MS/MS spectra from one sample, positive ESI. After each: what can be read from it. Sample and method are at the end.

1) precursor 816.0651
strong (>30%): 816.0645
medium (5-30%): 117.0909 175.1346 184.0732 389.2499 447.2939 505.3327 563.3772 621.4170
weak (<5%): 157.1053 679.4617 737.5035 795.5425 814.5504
Unassigned. Retention time: 9.8 min.

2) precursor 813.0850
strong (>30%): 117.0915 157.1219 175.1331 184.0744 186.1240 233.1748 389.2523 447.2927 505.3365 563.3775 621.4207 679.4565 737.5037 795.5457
Small ions: 117.0915 C6H13O2+. Retention time: 9.8 min.

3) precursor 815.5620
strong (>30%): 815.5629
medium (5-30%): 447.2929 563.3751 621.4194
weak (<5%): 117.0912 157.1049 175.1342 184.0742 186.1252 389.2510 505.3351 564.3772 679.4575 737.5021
Small ions: 117.0912 C6H13O2+. Retention time: 9.8 min.

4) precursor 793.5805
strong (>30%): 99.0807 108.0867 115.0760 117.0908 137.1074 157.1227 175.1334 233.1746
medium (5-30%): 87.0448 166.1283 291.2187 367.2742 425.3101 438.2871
Small ions: 157.1227 C9H17O2+, 137.1074 C8H13N2+, 115.0760 C6H11O2+, 99.0807 C6H11O+, 87.0448 C4H7O2+. Retention time: 9.9 min.

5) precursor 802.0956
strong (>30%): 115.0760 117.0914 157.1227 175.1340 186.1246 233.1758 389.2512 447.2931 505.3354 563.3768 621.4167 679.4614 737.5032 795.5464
Small ions: 157.1227 C9H17O2+, 117.0914 C6H13O2+, 115.0760 C6H11O2+. Retention time: 9.9 min.

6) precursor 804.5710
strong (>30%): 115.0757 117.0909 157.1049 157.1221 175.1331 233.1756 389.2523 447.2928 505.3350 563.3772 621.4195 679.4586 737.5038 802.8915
Small ions: 115.0757 C6H11O2+. Retention time: 9.9 min.

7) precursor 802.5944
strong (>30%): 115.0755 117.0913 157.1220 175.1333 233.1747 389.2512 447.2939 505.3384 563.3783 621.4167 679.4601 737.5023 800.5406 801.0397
Small ions: 117.0913 C6H13O2+, 115.0755 C6H11O2+. Retention time: 9.9 min.

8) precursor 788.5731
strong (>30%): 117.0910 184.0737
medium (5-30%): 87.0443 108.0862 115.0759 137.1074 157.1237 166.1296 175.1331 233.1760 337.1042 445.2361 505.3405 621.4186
Small ions: 137.1074 C8H13N2+, 115.0759 C6H11O2+, 87.0443 C4H7O2+. Retention time: 9.9 min.

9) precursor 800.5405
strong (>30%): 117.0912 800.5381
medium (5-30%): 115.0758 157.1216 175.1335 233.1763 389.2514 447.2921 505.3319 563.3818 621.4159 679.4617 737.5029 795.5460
Small ions: 117.0912 C6H13O2+, 115.0758 C6H11O2+. Retention time: 10.0 min.

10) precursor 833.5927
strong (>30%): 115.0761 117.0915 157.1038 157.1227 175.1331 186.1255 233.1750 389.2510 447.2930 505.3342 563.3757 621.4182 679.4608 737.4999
Small ions: 157.1227 C9H17O2+, 117.0915 C6H13O2+, 115.0761 C6H11O2+. Retention time: 10.1 min.

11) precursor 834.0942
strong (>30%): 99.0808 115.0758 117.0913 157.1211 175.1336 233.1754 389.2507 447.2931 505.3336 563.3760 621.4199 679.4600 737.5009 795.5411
Small ions: 117.0913 C6H13O2+, 115.0758 C6H11O2+, 99.0808 C6H11O+. Retention time: 10.1 min.

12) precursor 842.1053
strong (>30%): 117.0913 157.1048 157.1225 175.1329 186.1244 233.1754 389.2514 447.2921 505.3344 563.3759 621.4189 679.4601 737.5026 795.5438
Small ions: 157.1225 C9H17O2+, 117.0913 C6H13O2+. Retention time: 10.1 min.

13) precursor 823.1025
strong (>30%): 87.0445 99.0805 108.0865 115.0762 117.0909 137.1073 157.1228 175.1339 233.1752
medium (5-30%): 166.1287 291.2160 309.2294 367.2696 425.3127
Small ions: 157.1228 C9H17O2+, 137.1073 C8H13N2+, 115.0762 C6H11O2+, 99.0805 C6H11O+, 87.0445 C4H7O2+. Retention time: 10.1 min.

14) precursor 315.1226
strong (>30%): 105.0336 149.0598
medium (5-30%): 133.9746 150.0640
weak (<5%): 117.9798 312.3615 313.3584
Likely Diethylene glycol dibenzoate, O=C(OCCOCCOC(=O)c1ccccc1)c1ccccc1 or a close isomer (C18H18O5, [M+H]+). Confidence 0.88. Retention time: 10.2 min.
Possible structures for C18H18O5 [M+H]+ (probability): Diethylene glycol dibenzoate, O=C(OCCOCCOC(=O)c1ccccc1)c1ccccc1 0.42 | something else 0.58

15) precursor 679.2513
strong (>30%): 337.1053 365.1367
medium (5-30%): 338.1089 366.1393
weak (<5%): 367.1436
Ranked ion formulas (unconfirmed): C35H39N2O12+ (score 0.18, explains 100%). Retention time: 10.2 min.

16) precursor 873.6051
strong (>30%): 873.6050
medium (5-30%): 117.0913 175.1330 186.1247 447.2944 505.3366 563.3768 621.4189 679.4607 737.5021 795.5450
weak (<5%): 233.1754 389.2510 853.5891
Small ions: 117.0913 C6H13O2+. Retention time: 10.3 min.

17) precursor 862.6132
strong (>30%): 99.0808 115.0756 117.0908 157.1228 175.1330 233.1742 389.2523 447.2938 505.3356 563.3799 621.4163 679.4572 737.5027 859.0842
Small ions: 157.1228 C9H17O2+, 115.0756 C6H11O2+, 99.0808 C6H11O+. Retention time: 10.3 min.

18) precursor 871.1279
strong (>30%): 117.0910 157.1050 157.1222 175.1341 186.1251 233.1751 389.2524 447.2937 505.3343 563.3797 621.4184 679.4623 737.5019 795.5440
Unknown. Retention time: 10.3 min.

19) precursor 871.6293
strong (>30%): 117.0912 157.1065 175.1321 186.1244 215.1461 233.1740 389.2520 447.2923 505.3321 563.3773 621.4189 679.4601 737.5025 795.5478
Small ions: 117.0912 C6H13O2+. Retention time: 10.3 min.

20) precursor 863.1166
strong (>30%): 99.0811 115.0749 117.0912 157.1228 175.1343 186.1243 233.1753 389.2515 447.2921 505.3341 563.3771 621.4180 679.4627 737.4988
Small ions: 157.1228 C9H17O2+, 117.0912 C6H13O2+, 99.0811 C6H11O+. Retention time: 10.3 min.

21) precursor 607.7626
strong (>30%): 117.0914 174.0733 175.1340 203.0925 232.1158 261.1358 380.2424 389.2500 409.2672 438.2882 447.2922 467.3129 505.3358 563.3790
Small ions: 117.0914 C6H13O2+. Retention time: 10.5 min.

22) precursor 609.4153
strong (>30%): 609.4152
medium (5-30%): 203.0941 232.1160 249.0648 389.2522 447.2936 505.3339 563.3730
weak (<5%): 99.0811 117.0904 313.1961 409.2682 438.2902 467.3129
Neutral losses: C2H6O to 563.3730. Small ions: 99.0811 C6H11O+. Retention time: 10.5 min.

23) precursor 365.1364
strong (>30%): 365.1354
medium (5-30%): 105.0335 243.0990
Best ion formula, uncertain: C20H22NaO5+. Confidence 0.63. Retention time: 10.6 min.
Possible structures for C20H22O5 [M+Na]+ (probability): Di(propylene glycol) dibenzoate, CC(COCC(C)OC(=O)c1ccccc1)OC(=O)c1ccccc1 0.29 | 2-(2-benzoyloxypropoxy)propyl benzoate, CC(COC(=O)c1ccccc1)OCC(C)OC(=O)c1ccccc1 0.09 | 3-(3-benzoyloxypropoxy)propyl benzoate, O=C(OCCCOCCCOC(=O)c1ccccc1)c1ccccc1 0.06 | [2-(benzoyloxymethyl)-2-(hydroxymethyl)butyl] benzoate, CCC(CO)(COC(=O)c1ccccc1)COC(=O)c1ccccc1 0.05 | something else 0.51

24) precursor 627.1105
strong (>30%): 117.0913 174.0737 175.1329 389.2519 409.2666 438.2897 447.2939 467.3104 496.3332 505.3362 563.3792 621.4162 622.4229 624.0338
Small ions: 117.0913 C6H13O2+. Retention time: 10.7 min.

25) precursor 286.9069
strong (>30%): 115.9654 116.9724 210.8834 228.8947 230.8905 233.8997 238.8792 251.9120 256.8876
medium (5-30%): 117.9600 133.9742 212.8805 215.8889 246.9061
Likely inorganic or metal-containing ion. Confidence 0.80. Retention time: 10.7 min.

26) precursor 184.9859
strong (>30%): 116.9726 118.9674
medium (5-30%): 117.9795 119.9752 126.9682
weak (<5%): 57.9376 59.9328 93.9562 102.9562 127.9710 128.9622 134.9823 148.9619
Likely inorganic or metal-containing ion. Confidence 0.80. Retention time: 10.7 min.

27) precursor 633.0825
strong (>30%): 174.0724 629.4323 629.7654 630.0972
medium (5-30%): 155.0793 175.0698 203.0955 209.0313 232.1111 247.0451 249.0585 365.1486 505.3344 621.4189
Unassigned. Retention time: 10.8 min.

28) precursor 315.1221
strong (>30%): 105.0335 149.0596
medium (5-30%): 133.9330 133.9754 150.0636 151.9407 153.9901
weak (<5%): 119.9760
Likely Diethylene glycol dibenzoate, O=C(OCCOCCOC(=O)c1ccccc1)c1ccccc1 or a close isomer (C18H18O5, [M+H]+). Confidence 0.87. Retention time: 10.8 min.
Possible structures for C18H18O5 [M+H]+ (probability): Diethylene glycol dibenzoate, O=C(OCCOCCOC(=O)c1ccccc1)c1ccccc1 0.41 | something else 0.59

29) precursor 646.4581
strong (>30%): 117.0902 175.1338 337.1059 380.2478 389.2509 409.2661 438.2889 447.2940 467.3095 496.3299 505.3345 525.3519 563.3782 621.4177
No annotation. Retention time: 10.9 min.

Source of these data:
Organism or sample type: Homo sapiens
MS platform: maXis
Preparation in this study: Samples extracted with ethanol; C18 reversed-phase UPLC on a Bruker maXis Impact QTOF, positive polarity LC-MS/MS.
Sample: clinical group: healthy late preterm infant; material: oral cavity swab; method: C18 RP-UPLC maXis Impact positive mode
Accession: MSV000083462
